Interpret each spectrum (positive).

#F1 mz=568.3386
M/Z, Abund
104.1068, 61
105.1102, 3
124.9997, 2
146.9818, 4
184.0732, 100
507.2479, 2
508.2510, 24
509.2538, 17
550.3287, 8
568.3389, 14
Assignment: A weak lead: LPC 22:6, C30H50NO7P, [M+H]+. (p = 0.56). RT = 6.8 min.
Peak formulas, by exact mass: 568.3389: C30H51NO7P+ (precursor) | 550.3287: C30H49NO6P+ loss of H2O | 184.0732: C5H15NO4P+ | 104.1068: C5H14NO+

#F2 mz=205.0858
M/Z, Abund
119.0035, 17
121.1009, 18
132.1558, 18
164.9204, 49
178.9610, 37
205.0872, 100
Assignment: Likely inorganic or metal-containing ion. A better scan would help confirm this. (p = 0.78). RT = 5.4 min

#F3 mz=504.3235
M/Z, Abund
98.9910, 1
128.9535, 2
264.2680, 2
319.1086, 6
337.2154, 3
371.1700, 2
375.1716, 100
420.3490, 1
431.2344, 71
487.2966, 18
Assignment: Ion formula probably C29H47NO4P+. (p = 0.59). RT = 5.2 min.
Peak formulas, by exact mass: 487.2966: C29H44O4P+ loss of NH3 | 431.2344: C25H36O4P+ loss of C4H11N | 375.1716: C21H28O4P+ | 319.1086: C17H20O4P+
Possible structures for C29H43O4P [M+NH4]+ (probability): CC(C)(C)c1cc2c(c(C(C)(C)C)c1)OP(=O)(O)Oc1c(cc(C(C)(C)C)cc1C(C)(C)C)C2: 47% | other: 53%

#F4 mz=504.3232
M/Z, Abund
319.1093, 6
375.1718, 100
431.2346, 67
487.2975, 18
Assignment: Ion formula probably C29H47NO4P+. (p = 0.59). RT = 5.8 min.
Peak formulas, by exact mass: 487.2975: C29H44O4P+ loss of NH3 | 431.2346: C25H36O4P+ loss of C4H11N | 375.1718: C21H28O4P+ | 319.1093: C17H20O4P+
Possible structures for C29H43O4P [M+NH4]+ (probability): CC(C)(C)c1cc2c(c(C(C)(C)C)c1)OP(=O)(O)Oc1c(cc(C(C)(C)C)cc1C(C)(C)C)C2: 47% | other: 53%

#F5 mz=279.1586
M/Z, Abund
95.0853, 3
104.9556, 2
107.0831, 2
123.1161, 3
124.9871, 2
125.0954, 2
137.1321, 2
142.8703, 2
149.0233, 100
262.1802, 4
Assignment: Tentatively Dibutyl phthalate, CCCCOC(=O)c1ccccc1C(=O)OCCCC or a related isomer (C16H22O4, [M+H]+). Class: Benzene and substituted derivatives. (p = 0.51). RT = 6.3 min.
Peak formulas, by exact mass: 149.0233: C8H5O3+
Possible structures for C16H22O4 [M+H]+ (probability): Dibutyl phthalate, CCCCOC(=O)c1ccccc1C(=O)OCCCC: 51% | Diisobutyl phthalate, CC(C)COC(=O)c1ccccc1C(=O)OCC(C)C: 7% | MEHP, CCCCC(CC)COC(=O)c1ccccc1C(=O)O: 5% | other: 37%

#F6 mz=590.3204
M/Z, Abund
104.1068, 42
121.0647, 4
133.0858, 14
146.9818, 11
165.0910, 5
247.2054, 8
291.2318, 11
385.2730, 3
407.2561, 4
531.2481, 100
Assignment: A weak lead: LPC 22:6, C30H50NO7P, [M+Na]+. (p = 0.64). RT = 6.7 min.
Peak formulas, by exact mass: 531.2481: C27H41NaO7P+ loss of C3H9N | 291.2318: C19H31O2+ | 247.2054: C17H27O+ | 165.0910: C10H13O2+ | 146.9818: C2H5NaO4P+ | 121.0647: C8H9O+ | 104.1068: C5H14NO+

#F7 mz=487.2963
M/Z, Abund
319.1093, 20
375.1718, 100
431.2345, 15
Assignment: Tentatively CC(C)(C)c1cc2c(c(C(C)(C)C)c1)OP(=O)(O)Oc1c(cc(C(C)(C)C)cc1C(C)(C)C)C2 (C29H43O4P, [M+H]+). Class: Organic phosphoric acids and derivatives. (p = 0.53). RT = 6.0 min.
Peak formulas, by exact mass: 431.2345: C25H36O4P+ loss of C4H8 | 375.1718: C21H28O4P+ | 319.1093: C17H20O4P+
Possible structures for C29H43O4P [M+H]+ (probability): CC(C)(C)c1cc2c(c(C(C)(C)C)c1)OP(=O)(O)Oc1c(cc(C(C)(C)C)cc1C(C)(C)C)C2: 53% | CC(C)(C)c1ccc2c(C(C)(C)C)c1Cc1c(C(C)(C)C)ccc(c1C(C)(C)C)OP(=O)(O)O2: 4% | COP1(=O)Oc2c(cc(C(C)(C)C)cc2C(C)(C)C)-c2cc(C(C)(C)C)cc(C(C)(C)C)c2O1: 4% | CC(C)(C)c1cc2c(c(C(C)(C)C)c1)Cc1c(cc(C(C)(C)C)cc1C(C)(C)C)OP(=O)(O)O2: 4% | other: 35%

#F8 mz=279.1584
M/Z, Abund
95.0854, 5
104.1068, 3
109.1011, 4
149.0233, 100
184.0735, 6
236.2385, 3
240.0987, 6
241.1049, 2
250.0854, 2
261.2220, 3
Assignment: Tentatively Dibutyl phthalate, CCCCOC(=O)c1ccccc1C(=O)OCCCC or a related isomer (C16H22O4, [M+H]+). Class: Benzene and substituted derivatives. (p = 0.51). RT = 7.0 min.
Peak formulas, by exact mass: 149.0233: C8H5O3+ | 95.0854: C7H11+
Possible structures for C16H22O4 [M+H]+ (probability): Dibutyl phthalate, CCCCOC(=O)c1ccccc1C(=O)OCCCC: 51% | Diisobutyl phthalate, CC(C)COC(=O)c1ccccc1C(=O)OCC(C)C: 7% | MEHP, CCCCC(CC)COC(=O)c1ccccc1C(=O)O: 5% | other: 37%

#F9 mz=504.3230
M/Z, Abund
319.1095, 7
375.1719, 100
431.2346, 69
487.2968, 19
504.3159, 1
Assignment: Ion formula probably C29H47NO4P+. (p = 0.59). RT = 5.7 min.
Peak formulas, by exact mass: 487.2968: C29H44O4P+ loss of NH3 | 431.2346: C25H36O4P+ loss of C4H11N | 375.1719: C21H28O4P+ | 319.1095: C17H20O4P+
Possible structures for C29H43O4P [M+NH4]+ (probability): CC(C)(C)c1cc2c(c(C(C)(C)C)c1)OP(=O)(O)Oc1c(cc(C(C)(C)C)cc1C(C)(C)C)C2: 47% | other: 53%

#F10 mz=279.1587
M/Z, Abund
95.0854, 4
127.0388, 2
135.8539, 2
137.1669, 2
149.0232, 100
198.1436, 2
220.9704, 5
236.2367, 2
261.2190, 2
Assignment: Tentatively Dibutyl phthalate, CCCCOC(=O)c1ccccc1C(=O)OCCCC or a related isomer (C16H22O4, [M+H]+). Class: Benzene and substituted derivatives. (p = 0.51). RT = 5.6 min.
Peak formulas, by exact mass: 149.0232: C8H5O3+ | 95.0854: C7H11+
Possible structures for C16H22O4 [M+H]+ (probability): Dibutyl phthalate, CCCCOC(=O)c1ccccc1C(=O)OCCCC: 51% | Diisobutyl phthalate, CC(C)COC(=O)c1ccccc1C(=O)OCC(C)C: 7% | MEHP, CCCCC(CC)COC(=O)c1ccccc1C(=O)O: 5% | other: 37%

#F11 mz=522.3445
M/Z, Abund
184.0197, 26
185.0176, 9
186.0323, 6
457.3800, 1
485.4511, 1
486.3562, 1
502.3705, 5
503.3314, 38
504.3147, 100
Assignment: Ion formula probably C26H51NO7P+. The selected precursor is its M+2 isotope peak. RT = 6.9 min

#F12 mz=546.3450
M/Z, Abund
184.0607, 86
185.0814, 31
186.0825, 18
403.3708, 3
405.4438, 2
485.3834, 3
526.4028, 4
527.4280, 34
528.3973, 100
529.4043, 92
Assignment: Ion formula probably C28H51NO7P+. The selected precursor is its M+2 isotope peak. RT = 6.6 min

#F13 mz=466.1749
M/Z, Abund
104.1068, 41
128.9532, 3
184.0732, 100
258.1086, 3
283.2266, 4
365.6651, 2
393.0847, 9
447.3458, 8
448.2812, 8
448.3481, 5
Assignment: Low-mass fragments fit 104.1068 C5H14NO+. Commonly read as 104.1068 (choline), though other structures fit. Candidate ion formulas, none certain: C19H34NO8P2+ (score 0.13, explains 56%). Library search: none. RT = 5.3 min

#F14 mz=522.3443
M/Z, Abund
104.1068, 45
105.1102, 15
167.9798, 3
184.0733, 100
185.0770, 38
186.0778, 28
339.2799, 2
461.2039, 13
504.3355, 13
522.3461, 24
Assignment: Losses from the precursor: H2O to 504.3355. Low-mass fragments fit 104.1068 C5H14NO+. Commonly read as 104.1068 (choline), though other structures fit. Formula: undetermined. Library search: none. RT = 7.0 min

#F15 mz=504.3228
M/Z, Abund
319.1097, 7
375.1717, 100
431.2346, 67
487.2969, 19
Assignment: Ion formula probably C29H47NO4P+. (p = 0.59). RT = 6.0 min.
Peak formulas, by exact mass: 487.2969: C29H44O4P+ loss of NH3 | 431.2346: C25H36O4P+ loss of C4H11N | 375.1717: C21H28O4P+ | 319.1097: C17H20O4P+
Possible structures for C29H43O4P [M+NH4]+ (probability): CC(C)(C)c1cc2c(c(C(C)(C)C)c1)OP(=O)(O)Oc1c(cc(C(C)(C)C)cc1C(C)(C)C)C2: 47% | other: 53%

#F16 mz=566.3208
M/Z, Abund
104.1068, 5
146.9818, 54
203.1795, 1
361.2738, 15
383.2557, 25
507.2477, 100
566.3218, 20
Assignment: Probably LPC 20:4, C28H50NO7P, as [M+Na]+. (p = 0.85). RT = 6.6 min.
Peak formulas, by exact mass: 566.3218: C28H50NNaO7P+ (precursor) | 507.2477: C25H41NaO7P+ loss of C3H9N | 361.2738: C23H37O3+ | 146.9818: C2H5NaO4P+ | 104.1068: C5H14NO+

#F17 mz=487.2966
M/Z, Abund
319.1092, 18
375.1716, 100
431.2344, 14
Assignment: Tentatively CC(C)(C)c1cc2c(c(C(C)(C)C)c1)OP(=O)(O)Oc1c(cc(C(C)(C)C)cc1C(C)(C)C)C2 (C29H43O4P, [M+H]+). Class: Organic phosphoric acids and derivatives. (p = 0.53). RT = 5.6 min.
Peak formulas, by exact mass: 431.2344: C25H36O4P+ loss of C4H8 | 375.1716: C21H28O4P+ | 319.1092: C17H20O4P+
Possible structures for C29H43O4P [M+H]+ (probability): CC(C)(C)c1cc2c(c(C(C)(C)C)c1)OP(=O)(O)Oc1c(cc(C(C)(C)C)cc1C(C)(C)C)C2: 53% | CC(C)(C)c1ccc2c(C(C)(C)C)c1Cc1c(C(C)(C)C)ccc(c1C(C)(C)C)OP(=O)(O)O2: 4% | COP1(=O)Oc2c(cc(C(C)(C)C)cc2C(C)(C)C)-c2cc(C(C)(C)C)cc(C(C)(C)C)c2O1: 4% | CC(C)(C)c1cc2c(c(C(C)(C)C)c1)Cc1c(cc(C(C)(C)C)cc1C(C)(C)C)OP(=O)(O)O2: 4% | other: 35%

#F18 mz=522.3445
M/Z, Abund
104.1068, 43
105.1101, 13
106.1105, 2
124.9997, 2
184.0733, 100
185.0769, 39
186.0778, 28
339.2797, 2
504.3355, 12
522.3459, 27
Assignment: Losses from the precursor: H2O to 504.3355. Low-mass fragments fit 104.1068 C5H14NO+. Commonly read as 104.1068 (choline), though other structures fit. Formula: undetermined. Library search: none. RT = 6.9 min

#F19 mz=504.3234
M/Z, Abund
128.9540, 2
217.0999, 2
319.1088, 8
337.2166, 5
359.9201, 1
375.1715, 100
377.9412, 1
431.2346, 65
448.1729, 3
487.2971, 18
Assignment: Ion formula probably C29H47NO4P+. (p = 0.59). RT = 5.4 min.
Peak formulas, by exact mass: 487.2971: C29H44O4P+ loss of NH3 | 431.2346: C25H36O4P+ loss of C4H11N | 375.1715: C21H28O4P+ | 319.1088: C17H20O4P+
Possible structures for C29H43O4P [M+NH4]+ (probability): CC(C)(C)c1cc2c(c(C(C)(C)C)c1)OP(=O)(O)Oc1c(cc(C(C)(C)C)cc1C(C)(C)C)C2: 47% | other: 53%

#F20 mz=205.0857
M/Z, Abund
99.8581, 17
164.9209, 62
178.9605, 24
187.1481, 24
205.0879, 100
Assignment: Likely inorganic or metal-containing ion. A better scan would help confirm this. (p = 0.78). RT = 5.7 min

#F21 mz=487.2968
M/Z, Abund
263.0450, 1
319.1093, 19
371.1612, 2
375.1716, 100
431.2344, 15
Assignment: Tentatively CC(C)(C)c1cc2c(c(C(C)(C)C)c1)OP(=O)(O)Oc1c(cc(C(C)(C)C)cc1C(C)(C)C)C2 (C29H43O4P, [M+H]+). (p = 0.53). RT = 5.4 min.
Peak formulas, by exact mass: 431.2344: C25H36O4P+ loss of C4H8 | 375.1716: C21H28O4P+ | 319.1093: C17H20O4P+
Possible structures for C29H43O4P [M+H]+ (probability): CC(C)(C)c1cc2c(c(C(C)(C)C)c1)OP(=O)(O)Oc1c(cc(C(C)(C)C)cc1C(C)(C)C)C2: 53% | CC(C)(C)c1ccc2c(C(C)(C)C)c1Cc1c(C(C)(C)C)ccc(c1C(C)(C)C)OP(=O)(O)O2: 4% | COP1(=O)Oc2c(cc(C(C)(C)C)cc2C(C)(C)C)-c2cc(C(C)(C)C)cc(C(C)(C)C)c2O1: 4% | CC(C)(C)c1cc2c(c(C(C)(C)C)c1)Cc1c(cc(C(C)(C)C)cc1C(C)(C)C)OP(=O)(O)O2: 4% | other: 35%

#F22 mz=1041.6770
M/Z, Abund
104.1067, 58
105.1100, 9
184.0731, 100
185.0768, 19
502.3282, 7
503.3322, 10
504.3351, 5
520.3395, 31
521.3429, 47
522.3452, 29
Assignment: Ion formula probably C52H101N2O14P2+. The selected precursor is its M+2 isotope peak. (p = 0.78). RT = 6.9 min

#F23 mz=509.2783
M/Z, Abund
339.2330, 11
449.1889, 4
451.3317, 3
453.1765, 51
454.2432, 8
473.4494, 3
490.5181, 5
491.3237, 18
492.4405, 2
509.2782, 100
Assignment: The ion is C29H43NaO4P+. Another ion of the same compound would help confirm this. RT = 6.0 min

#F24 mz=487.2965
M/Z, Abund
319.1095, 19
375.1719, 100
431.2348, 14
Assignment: Tentatively CC(C)(C)c1cc2c(c(C(C)(C)C)c1)OP(=O)(O)Oc1c(cc(C(C)(C)C)cc1C(C)(C)C)C2 (C29H43O4P, [M+H]+). Class: Organic phosphoric acids and derivatives. (p = 0.53). RT = 5.7 min.
Peak formulas, by exact mass: 431.2348: C25H36O4P+ loss of C4H8 | 375.1719: C21H28O4P+ | 319.1095: C17H20O4P+
Possible structures for C29H43O4P [M+H]+ (probability): CC(C)(C)c1cc2c(c(C(C)(C)C)c1)OP(=O)(O)Oc1c(cc(C(C)(C)C)cc1C(C)(C)C)C2: 53% | CC(C)(C)c1ccc2c(C(C)(C)C)c1Cc1c(C(C)(C)C)ccc(c1C(C)(C)C)OP(=O)(O)O2: 4% | COP1(=O)Oc2c(cc(C(C)(C)C)cc2C(C)(C)C)-c2cc(C(C)(C)C)cc(C(C)(C)C)c2O1: 4% | CC(C)(C)c1cc2c(c(C(C)(C)C)c1)Cc1c(cc(C(C)(C)C)cc1C(C)(C)C)OP(=O)(O)O2: 4% | other: 35%

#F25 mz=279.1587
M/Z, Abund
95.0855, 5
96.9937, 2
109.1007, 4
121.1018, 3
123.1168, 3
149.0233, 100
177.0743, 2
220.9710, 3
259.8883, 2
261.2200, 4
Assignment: Tentatively Dibutyl phthalate, CCCCOC(=O)c1ccccc1C(=O)OCCCC or a related isomer (C16H22O4, [M+H]+). Class: Benzene and substituted derivatives. (p = 0.51). RT = 5.5 min.
Peak formulas, by exact mass: 149.0233: C8H5O3+ | 109.1007: C8H13+ | 95.0855: C7H11+
Possible structures for C16H22O4 [M+H]+ (probability): Dibutyl phthalate, CCCCOC(=O)c1ccccc1C(=O)OCCCC: 51% | Diisobutyl phthalate, CC(C)COC(=O)c1ccccc1C(=O)OCC(C)C: 7% | MEHP, CCCCC(CC)COC(=O)c1ccccc1C(=O)O: 5% | other: 37%

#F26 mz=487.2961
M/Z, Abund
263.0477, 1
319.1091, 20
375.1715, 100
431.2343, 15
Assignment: Tentatively CC(C)(C)c1cc2c(c(C(C)(C)C)c1)OP(=O)(O)Oc1c(cc(C(C)(C)C)cc1C(C)(C)C)C2 (C29H43O4P, [M+H]+). (p = 0.54). RT = 6.2 min.
Peak formulas, by exact mass: 431.2343: C25H36O4P+ loss of C4H8 | 375.1715: C21H28O4P+ | 319.1091: C17H20O4P+
Possible structures for C29H43O4P [M+H]+ (probability): CC(C)(C)c1cc2c(c(C(C)(C)C)c1)OP(=O)(O)Oc1c(cc(C(C)(C)C)cc1C(C)(C)C)C2: 54% | CC(C)(C)c1ccc2c(C(C)(C)C)c1Cc1c(C(C)(C)C)ccc(c1C(C)(C)C)OP(=O)(O)O2: 4% | COP1(=O)Oc2c(cc(C(C)(C)C)cc2C(C)(C)C)-c2cc(C(C)(C)C)cc(C(C)(C)C)c2O1: 4% | CC(C)(C)c1cc2c(c(C(C)(C)C)c1)Cc1c(cc(C(C)(C)C)cc1C(C)(C)C)OP(=O)(O)O2: 4% | other: 34%

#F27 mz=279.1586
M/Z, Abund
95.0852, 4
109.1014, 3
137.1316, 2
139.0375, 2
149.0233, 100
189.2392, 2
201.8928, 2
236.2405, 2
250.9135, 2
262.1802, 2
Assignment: Tentatively Dibutyl phthalate, CCCCOC(=O)c1ccccc1C(=O)OCCCC or a related isomer (C16H22O4, [M+H]+). Class: Benzene and substituted derivatives. (p = 0.51). RT = 6.6 min.
Peak formulas, by exact mass: 149.0233: C8H5O3+
Possible structures for C16H22O4 [M+H]+ (probability): Dibutyl phthalate, CCCCOC(=O)c1ccccc1C(=O)OCCCC: 51% | Diisobutyl phthalate, CC(C)COC(=O)c1ccccc1C(=O)OCC(C)C: 7% | MEHP, CCCCC(CC)COC(=O)c1ccccc1C(=O)O: 5% | other: 37%

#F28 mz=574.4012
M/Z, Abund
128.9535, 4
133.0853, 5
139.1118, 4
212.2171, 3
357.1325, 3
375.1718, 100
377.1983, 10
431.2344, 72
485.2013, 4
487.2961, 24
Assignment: Candidate ion formulas, none certain: C34H57NO4P+ (score 0.24, explains 61%). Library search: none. RT = 5.8 min

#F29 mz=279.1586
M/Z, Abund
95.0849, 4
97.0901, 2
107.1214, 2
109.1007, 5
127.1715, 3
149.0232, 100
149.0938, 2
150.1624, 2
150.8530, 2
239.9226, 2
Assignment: Tentatively Dibutyl phthalate, CCCCOC(=O)c1ccccc1C(=O)OCCCC or a related isomer (C16H22O4, [M+H]+). Class: Benzene and substituted derivatives. (p = 0.51). RT = 6.0 min.
Peak formulas, by exact mass: 149.0232: C8H5O3+ | 109.1007: C8H13+ | 95.0849: C7H11+
Possible structures for C16H22O4 [M+H]+ (probability): Dibutyl phthalate, CCCCOC(=O)c1ccccc1C(=O)OCCCC: 51% | Diisobutyl phthalate, CC(C)COC(=O)c1ccccc1C(=O)OCC(C)C: 7% | MEHP, CCCCC(CC)COC(=O)c1ccccc1C(=O)O: 5% | other: 37%

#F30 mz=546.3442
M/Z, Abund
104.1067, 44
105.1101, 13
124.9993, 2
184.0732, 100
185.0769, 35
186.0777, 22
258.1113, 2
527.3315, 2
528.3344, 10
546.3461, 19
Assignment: Losses from the precursor: H2O to 528.3344. Low-mass fragments fit 104.1067 C5H14NO+. Commonly read as 104.1067 (choline), though other structures fit. Formula: undetermined. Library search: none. RT = 6.8 min

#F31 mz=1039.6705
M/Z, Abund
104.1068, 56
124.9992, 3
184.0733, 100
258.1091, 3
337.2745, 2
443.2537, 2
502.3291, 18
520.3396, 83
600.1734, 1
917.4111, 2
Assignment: Ion formula probably C52H101N2O14P2+. Class: Glycerophospholipids. (p = 0.84). RT = 7.0 min.
Peak formulas, by exact mass: 502.3291: C26H49NO6P+ | 184.0733: C5H15NO4P+ | 104.1068: C5H14NO+

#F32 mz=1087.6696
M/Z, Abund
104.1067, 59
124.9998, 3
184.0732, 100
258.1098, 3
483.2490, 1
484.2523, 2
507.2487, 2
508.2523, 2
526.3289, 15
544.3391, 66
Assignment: Ion formula probably C56H101N2O14P2+. (p = 0.59). RT = 6.8 min.
Peak formulas, by exact mass: 184.0732: C5H15NO4P+ | 104.1067: C5H14NO+

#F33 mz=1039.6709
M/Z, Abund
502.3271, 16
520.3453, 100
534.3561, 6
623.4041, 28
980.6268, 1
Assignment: Ion formula probably C52H101N2O14P2+. A better scan would help confirm this. Much of the strong signal is not assigned to this ion. RT = 6.9 min

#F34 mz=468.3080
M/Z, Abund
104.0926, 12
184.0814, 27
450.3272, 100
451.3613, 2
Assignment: Ion formula probably C22H47NO7P+. A better scan would help confirm this. Much of the strong signal is not assigned to this ion. RT = 6.4 min

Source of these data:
Mass spectrometer: LTQ Velos ETD
Sample: run type: pooled QC; method: LC-MS/MS lipidomics positive mode
Study: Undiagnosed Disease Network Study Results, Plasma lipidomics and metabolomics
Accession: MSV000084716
